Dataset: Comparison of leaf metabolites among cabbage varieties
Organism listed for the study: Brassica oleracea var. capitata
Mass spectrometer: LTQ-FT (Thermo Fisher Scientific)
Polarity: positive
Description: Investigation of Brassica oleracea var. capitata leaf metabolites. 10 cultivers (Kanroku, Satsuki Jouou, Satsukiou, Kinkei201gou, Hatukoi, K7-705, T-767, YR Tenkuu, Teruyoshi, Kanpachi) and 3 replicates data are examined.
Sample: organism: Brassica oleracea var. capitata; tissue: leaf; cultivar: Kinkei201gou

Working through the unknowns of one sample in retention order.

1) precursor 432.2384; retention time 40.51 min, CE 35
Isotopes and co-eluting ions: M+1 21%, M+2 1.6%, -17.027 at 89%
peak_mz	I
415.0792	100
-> Best ion formula, uncertain: C24H34NO6+. This scan alone may not settle the call. Much of the strong signal is not assigned to this ion.

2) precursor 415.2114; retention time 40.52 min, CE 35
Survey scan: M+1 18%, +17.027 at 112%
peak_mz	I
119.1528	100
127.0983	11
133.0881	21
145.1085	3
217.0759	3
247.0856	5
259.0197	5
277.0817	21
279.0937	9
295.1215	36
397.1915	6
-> Best ion formula, uncertain: C24H31O6+. Another ion of the same compound would help confirm this. Much of the strong signal is not assigned to this ion.

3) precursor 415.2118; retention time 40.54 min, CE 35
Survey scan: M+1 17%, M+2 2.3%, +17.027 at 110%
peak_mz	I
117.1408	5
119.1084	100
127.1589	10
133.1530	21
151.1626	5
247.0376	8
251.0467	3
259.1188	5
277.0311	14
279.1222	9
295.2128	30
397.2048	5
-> Best ion formula, uncertain: C24H31O6+. Another ion of the same compound would help confirm this. Much of the strong signal is not assigned to this ion.

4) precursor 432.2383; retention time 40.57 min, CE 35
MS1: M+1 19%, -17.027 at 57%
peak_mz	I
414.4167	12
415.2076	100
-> Best ion formula, uncertain: C24H34NO6+. This scan alone may not settle the call. Confidence 0.82.
Fragment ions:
415.2076 C24H31O6+

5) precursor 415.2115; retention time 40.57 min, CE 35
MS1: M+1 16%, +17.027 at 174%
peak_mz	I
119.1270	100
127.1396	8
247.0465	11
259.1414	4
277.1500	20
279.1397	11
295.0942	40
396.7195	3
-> Best ion formula, uncertain: C24H31O6+. Another ion of the same compound would help confirm this. Much of the strong signal is not assigned to this ion.

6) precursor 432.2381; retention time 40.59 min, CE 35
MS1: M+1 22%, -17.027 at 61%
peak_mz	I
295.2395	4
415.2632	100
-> Best ion formula, uncertain: C24H34NO6+. This scan alone may not settle the call. Much of the strong signal is not assigned to this ion.

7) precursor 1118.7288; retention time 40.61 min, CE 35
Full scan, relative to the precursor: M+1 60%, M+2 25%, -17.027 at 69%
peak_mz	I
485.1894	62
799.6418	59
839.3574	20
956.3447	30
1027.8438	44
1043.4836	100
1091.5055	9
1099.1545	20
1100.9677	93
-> Best ion formula, uncertain: C60H96N9O11+. Another ion of the same compound would help confirm this. Much of the strong signal is not assigned to this ion.

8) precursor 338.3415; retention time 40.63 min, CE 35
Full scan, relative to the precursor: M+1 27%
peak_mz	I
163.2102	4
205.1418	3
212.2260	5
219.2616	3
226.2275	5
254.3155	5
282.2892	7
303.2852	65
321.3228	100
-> Best ion formula, uncertain: C22H44NO+. This spectrum alone may not be enough to confirm it. Much of the strong signal is not assigned to this ion.

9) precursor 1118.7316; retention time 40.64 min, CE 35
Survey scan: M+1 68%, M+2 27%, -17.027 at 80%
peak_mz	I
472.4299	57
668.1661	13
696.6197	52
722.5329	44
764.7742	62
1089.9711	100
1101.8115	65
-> Best ion formula, uncertain: C60H96N9O11+. Another ion of the same compound would help confirm this. Much of the strong signal is not assigned to this ion.

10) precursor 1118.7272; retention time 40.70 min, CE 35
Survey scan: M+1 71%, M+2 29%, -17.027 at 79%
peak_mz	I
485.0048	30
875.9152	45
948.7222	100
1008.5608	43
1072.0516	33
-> Best ion formula, uncertain: C60H96N9O11+. Another ion of the same compound would help confirm this.

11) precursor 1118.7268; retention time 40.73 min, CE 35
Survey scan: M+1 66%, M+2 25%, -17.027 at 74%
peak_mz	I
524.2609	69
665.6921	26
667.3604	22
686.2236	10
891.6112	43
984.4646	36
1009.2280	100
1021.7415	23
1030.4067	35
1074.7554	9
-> Best ion formula, uncertain: C60H96N9O11+. Another ion of the same compound would help confirm this. Much of the strong signal is not assigned to this ion.

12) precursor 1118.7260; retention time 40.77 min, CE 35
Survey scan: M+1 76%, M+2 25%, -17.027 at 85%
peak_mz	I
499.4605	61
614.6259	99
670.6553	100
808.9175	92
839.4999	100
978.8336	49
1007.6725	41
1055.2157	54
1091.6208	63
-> Best ion formula, uncertain: C60H96N9O11+. Another ion of the same compound would help confirm this. Much of the strong signal is not assigned to this ion.

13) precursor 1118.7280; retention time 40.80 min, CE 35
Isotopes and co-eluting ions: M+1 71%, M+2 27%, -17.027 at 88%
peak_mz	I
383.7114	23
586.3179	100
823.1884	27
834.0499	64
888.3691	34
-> Best ion formula, uncertain: C60H96N9O11+. Another ion of the same compound would help confirm this. Much of the strong signal is not assigned to this ion.

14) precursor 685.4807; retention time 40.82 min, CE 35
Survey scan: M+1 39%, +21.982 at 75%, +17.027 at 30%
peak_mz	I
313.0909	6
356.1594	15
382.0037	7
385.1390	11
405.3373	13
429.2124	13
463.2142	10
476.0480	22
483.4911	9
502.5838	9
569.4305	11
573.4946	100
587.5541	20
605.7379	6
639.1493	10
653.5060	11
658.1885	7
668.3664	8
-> Best ion formula, uncertain: C38H70O8P+. Much of the strong signal is not assigned to this ion.

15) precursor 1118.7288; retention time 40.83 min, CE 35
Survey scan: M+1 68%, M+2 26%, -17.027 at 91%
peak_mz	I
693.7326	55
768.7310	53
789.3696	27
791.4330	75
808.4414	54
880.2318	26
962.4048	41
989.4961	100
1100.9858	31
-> Best ion formula, uncertain: C60H96N9O11+. Another ion of the same compound would help confirm this.

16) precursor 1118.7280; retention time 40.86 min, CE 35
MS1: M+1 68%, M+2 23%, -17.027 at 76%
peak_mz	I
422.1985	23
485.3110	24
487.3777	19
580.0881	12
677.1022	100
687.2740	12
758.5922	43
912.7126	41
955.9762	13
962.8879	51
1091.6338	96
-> Best ion formula, uncertain: C60H96N9O11+. Another ion of the same compound would help confirm this. Much of the strong signal is not assigned to this ion.

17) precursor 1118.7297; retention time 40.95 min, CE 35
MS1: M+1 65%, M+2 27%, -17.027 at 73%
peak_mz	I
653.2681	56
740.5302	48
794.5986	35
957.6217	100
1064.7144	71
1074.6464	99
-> Best ion formula, uncertain: C60H96N9O11+. Another ion of the same compound would help confirm this. Confidence 0.65.
Fragment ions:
1064.7144 C57H94N9O10+

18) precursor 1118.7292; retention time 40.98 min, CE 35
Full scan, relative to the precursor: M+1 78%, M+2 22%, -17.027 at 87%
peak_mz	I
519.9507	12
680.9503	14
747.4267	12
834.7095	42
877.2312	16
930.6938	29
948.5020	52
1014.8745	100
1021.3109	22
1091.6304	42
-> Best ion formula, uncertain: C60H96N9O11+. Another ion of the same compound would help confirm this. Much of the strong signal is not assigned to this ion.

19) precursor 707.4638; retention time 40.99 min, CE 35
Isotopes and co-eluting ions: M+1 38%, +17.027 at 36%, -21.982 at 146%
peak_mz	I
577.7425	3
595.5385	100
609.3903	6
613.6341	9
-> Best ion formula, uncertain: C38H69NaO8P+. Another ion of the same compound would help confirm this. Much of the strong signal is not assigned to this ion.

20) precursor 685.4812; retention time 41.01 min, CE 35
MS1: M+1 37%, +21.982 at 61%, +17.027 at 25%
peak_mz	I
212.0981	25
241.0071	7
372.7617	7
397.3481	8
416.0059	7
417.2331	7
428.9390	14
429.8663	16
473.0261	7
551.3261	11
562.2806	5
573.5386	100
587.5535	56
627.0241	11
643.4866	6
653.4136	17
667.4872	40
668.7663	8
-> Best ion formula, uncertain: C38H70O8P+. This scan alone may not settle the call. Much of the strong signal is not assigned to this ion.

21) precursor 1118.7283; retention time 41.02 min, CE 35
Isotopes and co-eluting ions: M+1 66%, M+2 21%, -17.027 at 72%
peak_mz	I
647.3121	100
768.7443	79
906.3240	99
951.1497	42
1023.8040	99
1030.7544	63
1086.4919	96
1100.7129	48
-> Best ion formula, uncertain: C60H96N9O11+. Another ion of the same compound would help confirm this. Much of the strong signal is not assigned to this ion.

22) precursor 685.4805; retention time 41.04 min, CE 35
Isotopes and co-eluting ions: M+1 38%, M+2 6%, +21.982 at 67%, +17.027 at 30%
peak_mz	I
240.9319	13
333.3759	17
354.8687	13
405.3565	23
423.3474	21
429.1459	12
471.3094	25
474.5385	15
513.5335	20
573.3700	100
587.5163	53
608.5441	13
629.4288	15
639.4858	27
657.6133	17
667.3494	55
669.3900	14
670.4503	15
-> Best ion formula, uncertain: C38H70O8P+. This scan alone may not settle the call. Much of the strong signal is not assigned to this ion.

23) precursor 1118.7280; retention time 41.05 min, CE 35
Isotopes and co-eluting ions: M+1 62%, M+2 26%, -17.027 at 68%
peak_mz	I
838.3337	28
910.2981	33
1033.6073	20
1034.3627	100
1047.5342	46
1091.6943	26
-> Best ion formula, uncertain: C60H96N9O11+. Another ion of the same compound would help confirm this. Much of the strong signal is not assigned to this ion.

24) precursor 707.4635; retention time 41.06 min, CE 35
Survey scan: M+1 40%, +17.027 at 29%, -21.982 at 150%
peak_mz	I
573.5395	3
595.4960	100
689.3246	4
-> Best ion formula, uncertain: C38H69NaO8P+. Another ion of the same compound would help confirm this.

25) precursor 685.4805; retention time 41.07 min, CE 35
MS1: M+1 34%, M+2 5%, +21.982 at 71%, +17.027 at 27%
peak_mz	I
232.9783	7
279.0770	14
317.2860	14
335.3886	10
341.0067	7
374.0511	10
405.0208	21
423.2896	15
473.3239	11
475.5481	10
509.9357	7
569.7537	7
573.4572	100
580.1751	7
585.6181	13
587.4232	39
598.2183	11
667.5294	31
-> Best ion formula, uncertain: C38H70O8P+. This scan alone may not settle the call. Much of the strong signal is not assigned to this ion.
